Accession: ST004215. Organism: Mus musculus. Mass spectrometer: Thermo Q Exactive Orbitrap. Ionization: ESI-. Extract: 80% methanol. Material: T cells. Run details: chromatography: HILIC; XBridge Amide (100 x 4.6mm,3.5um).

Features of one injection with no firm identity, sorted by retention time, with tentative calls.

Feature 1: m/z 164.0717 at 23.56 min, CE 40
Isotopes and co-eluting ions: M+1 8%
72.0091 = 0.27 C2H2NO2-
103.0554 = 0.19 C8H7-
147.0452 = 1.00 C9H7O2-
164.0720 = 0.36 precursor
Call: Likely Phenylalanine, NC(Cc1ccccc1)C(=O)O (C9H11NO2, [M-H]-). Class: Carboxylic acids and derivatives.
Possible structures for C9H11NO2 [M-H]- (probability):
  Phenylalanine, NC(Cc1ccccc1)C(=O)O: 0.74
  something else: 0.26

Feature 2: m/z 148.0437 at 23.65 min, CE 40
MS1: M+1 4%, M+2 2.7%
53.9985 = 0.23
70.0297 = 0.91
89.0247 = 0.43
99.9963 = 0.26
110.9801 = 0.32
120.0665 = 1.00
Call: Composition C5H10NO2S-; not identified further. This scan alone may not settle the call. Much of the strong signal is not assigned to this ion.

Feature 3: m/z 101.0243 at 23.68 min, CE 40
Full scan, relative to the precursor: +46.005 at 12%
59.0135 = 0.47 C2H3O2-
71.9825 = 0.28
73.0296 = 0.46 C3H5O2-
101.0242 = 1.00 precursor
Call: C4H5O3-; most likely C4H6O3 as [M-H]-. No structure assigned.
Possible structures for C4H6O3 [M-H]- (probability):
  2,3-dihydroxybut-3-enal, C=C(O)C(O)C=O: 0.14
  Acetic anhydride, CC(=O)OC(C)=O: 0.05
  something else: 0.81
